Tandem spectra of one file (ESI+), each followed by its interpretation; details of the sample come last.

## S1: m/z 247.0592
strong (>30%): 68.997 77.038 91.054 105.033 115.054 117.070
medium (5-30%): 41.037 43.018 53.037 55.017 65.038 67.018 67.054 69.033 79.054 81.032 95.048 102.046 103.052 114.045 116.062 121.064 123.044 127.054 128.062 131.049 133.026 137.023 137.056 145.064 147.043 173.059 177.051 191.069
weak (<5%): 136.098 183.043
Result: Assigned ions: 115.054 C9H7+, 91.054 C7H7+, 77.038 C6H5+. Likely formula C13H10O5 ([M+H]+, ion C13H11O5+). (p = 0.80). Eluted at 96 s.
Structure candidates for C13H10O5 [M+H]+, most likely first: 7,8-dihydroxy-3,9-dimethylpyrano[4,3-b][1]benzofuran-1-one, Cc1cc2oc3cc(O)c(O)c(C)c3c2c(=O)o1 9%; 6,7-dihydroxy-3,8-dimethylpyrano[4,3-b][1]benzofuran-1-one, Cc1cc2oc3c(O)c(O)c(C)cc3c2c(=O)o1 5%; Citromycin, Cc1cc(=O)c2c(o1)-c1cc(O)c(O)cc1OC2 3%; not listed 83%

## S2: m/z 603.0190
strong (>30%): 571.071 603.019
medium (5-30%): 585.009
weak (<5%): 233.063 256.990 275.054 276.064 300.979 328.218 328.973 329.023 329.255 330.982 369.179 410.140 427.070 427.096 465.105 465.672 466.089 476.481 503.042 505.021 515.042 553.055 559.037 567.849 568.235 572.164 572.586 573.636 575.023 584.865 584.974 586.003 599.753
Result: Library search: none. No confident formula. Mass differences fit H2O to 585.009, CO to 575.023. Eluted at 100 s.

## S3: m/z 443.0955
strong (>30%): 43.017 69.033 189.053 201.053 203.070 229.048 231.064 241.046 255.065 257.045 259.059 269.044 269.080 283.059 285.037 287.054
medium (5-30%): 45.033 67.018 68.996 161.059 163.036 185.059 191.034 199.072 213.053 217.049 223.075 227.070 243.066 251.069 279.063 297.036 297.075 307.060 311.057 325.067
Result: Main product ions: 283.059 C16H11O5+, 269.044 C15H9O5+, 231.064 C13H11O4+, 229.048 C13H9O4+, 69.033 C4H5O+, 43.017 C2H3O+. Likely formula C22H18O10 ([M+H]+, ion C22H19O10+). (p = 0.89). Eluted at 95 s.

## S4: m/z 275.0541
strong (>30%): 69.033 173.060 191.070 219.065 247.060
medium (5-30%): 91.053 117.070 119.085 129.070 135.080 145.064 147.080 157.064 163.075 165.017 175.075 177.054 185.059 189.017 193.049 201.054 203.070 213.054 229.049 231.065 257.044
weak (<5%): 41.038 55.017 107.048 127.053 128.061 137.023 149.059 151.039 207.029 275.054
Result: Reads as metal adduct ion. (p = 0.63). Eluted at 97 s.

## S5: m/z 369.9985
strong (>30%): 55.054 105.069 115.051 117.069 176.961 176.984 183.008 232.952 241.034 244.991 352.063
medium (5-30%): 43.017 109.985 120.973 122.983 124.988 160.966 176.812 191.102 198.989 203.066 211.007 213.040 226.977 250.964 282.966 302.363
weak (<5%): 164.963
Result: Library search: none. No confident formula. Small ions: 55.054 C4H7+, 43.017 C2H3O+. Eluted at 103 s.

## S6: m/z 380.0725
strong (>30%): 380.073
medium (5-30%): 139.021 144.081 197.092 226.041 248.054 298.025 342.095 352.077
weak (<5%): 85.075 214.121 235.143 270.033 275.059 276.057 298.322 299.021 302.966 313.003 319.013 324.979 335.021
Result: Likely formula C18H15NO7 ([M+Na]+, ion C18H15NNaO7+). This ion alone may not settle the call. (p = 0.87). Eluted at 102 s.

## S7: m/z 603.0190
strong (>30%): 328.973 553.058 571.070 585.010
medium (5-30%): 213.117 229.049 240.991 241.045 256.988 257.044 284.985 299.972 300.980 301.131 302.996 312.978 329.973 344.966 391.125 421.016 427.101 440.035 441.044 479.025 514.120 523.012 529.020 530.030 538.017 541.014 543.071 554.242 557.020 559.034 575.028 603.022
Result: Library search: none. No confident formula. Mass differences fit H2O to 585.010, CO to 575.028, C2H2O3 to 529.020. Eluted at 100 s.

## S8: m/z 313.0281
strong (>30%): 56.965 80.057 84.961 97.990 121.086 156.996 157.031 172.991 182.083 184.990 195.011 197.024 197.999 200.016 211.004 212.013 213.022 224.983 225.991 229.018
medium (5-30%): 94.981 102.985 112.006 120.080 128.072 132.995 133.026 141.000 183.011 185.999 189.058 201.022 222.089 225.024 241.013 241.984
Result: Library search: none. No confident formula. Eluted at 98 s.

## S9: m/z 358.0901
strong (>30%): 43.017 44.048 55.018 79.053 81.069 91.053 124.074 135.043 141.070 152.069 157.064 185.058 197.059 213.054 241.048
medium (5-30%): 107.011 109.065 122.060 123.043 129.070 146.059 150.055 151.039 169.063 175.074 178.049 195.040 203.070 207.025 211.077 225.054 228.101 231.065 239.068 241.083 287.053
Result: Composition C18H16NO7+; not identified further. A better scan would help confirm this. (p = 0.96). Eluted at 100 s.

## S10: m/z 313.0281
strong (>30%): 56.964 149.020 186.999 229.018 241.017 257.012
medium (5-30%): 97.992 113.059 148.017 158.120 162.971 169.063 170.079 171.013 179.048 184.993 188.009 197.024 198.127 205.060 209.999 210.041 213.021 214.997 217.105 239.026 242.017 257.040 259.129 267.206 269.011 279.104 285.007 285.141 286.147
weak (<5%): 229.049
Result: Composition C14H10NaO7+; not identified further. A better scan would help confirm this. Much of the strong signal is not assigned to this ion. Eluted at 97 s.

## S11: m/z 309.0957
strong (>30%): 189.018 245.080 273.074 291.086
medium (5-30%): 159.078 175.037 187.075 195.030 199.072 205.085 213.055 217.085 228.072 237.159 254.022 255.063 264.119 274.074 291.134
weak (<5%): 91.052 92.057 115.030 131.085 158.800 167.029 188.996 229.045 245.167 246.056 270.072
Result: Likely formula C15H16O7 ([M+H]+, ion C15H17O7+). A better scan would help confirm this. (p = 0.74). Eluted at 93 s.

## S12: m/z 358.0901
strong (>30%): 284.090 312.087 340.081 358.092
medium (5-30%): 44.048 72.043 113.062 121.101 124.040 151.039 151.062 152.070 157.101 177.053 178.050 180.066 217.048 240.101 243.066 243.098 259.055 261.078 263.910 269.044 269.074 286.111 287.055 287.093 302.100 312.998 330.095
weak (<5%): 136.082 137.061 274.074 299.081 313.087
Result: Peaks explained: 340.081 C18H14NO6+, 312.087 C17H14NO5+, 284.090 C16H14NO4+. Likely formula C18H15NO7 ([M+H]+, ion C18H16NO7+). (p = 0.89). Eluted at 103 s.

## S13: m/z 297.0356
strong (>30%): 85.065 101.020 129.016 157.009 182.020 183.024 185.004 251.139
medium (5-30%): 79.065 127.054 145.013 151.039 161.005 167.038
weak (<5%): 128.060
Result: Ion formula probably C14H10NaO6+. This ion alone may not settle the call. Eluted at 100 s.

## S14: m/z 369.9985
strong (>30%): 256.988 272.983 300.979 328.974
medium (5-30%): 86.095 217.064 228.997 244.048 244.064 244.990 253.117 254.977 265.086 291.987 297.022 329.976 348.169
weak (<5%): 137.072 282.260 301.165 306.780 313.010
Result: Reads as metal adduct ion. (p = 0.51). Eluted at 103 s.

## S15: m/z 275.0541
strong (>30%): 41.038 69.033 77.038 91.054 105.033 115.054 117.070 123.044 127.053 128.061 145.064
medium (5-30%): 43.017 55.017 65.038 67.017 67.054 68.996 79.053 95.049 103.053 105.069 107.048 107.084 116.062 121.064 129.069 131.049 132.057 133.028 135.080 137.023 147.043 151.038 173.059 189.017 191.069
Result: Fragments: 115.054 C9H7+, 91.054 C7H7+, 77.038 C6H5+. Ion formula probably C14H11O6+. (p = 0.74). Eluted at 95 s.

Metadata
Species: Penicillium atrosanguineum
Acquired on: 6545 Q-TOF LC/MS
Genotype: wild type
Strain: 34669
Extract: methanol 1:1
Medium: YES
Time: 11 days
Data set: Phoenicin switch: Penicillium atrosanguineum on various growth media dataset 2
Tags: Penicillium, phoenicin
Accession: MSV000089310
